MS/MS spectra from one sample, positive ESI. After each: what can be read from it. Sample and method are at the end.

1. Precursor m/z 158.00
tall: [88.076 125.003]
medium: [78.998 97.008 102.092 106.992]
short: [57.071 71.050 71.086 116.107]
Formula: undetermined. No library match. Observed at 2.8 min.

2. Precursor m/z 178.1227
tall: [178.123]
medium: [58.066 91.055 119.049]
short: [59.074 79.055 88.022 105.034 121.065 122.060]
Low-mass fragments fit 122.060 C7H8NO+, 121.065 C8H9O+, 91.055 C7H7+, 79.055 C6H7+. Commonly read as 91.055 (benzyl or tropylium), though other structures fit. Formula: undetermined. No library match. Observed at 2.8 min.

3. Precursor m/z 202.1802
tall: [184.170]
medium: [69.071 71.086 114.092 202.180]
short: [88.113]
Low-mass fragments fit 114.092 C6H12NO+, 88.113 C5H14N+. Formula: undetermined. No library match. Observed at 2.8 min.

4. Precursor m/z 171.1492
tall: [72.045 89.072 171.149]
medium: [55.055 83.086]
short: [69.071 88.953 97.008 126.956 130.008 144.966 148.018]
Low-mass fragments fit 89.072 C3H9N2O+, 83.086 C6H11+, 69.071 C5H9+. Formula: undetermined. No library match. Observed at 2.8 min.

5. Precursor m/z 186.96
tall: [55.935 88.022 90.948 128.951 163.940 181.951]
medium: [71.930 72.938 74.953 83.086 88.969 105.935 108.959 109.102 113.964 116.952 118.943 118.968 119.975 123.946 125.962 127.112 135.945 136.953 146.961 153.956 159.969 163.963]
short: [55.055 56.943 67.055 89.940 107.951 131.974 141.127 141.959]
Likely inorganic or metal-containing ion. Estimated probability 0.80. Observed at 2.8 min.

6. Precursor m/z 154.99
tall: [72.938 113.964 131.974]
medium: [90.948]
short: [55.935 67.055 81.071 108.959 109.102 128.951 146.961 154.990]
Likely inorganic or metal-containing ion. Estimated probability 0.80. Observed at 2.8 min.

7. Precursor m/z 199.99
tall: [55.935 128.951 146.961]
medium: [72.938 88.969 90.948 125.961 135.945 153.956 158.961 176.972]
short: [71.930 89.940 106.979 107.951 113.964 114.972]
Likely inorganic or metal-containing ion. Estimated probability 0.80. Observed at 2.8 min.

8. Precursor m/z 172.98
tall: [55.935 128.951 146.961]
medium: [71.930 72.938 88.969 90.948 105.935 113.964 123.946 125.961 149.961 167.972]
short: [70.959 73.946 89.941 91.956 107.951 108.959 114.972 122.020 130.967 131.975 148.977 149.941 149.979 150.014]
Likely inorganic or metal-containing ion. Estimated probability 0.80. Observed at 2.8 min.

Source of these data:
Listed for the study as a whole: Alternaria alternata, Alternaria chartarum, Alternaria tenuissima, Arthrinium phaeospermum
MS platform: Q Exactive Plus
Preparation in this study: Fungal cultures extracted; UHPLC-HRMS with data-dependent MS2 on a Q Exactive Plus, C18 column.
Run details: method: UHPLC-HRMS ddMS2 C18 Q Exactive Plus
Study: environmental fungi dataset 01
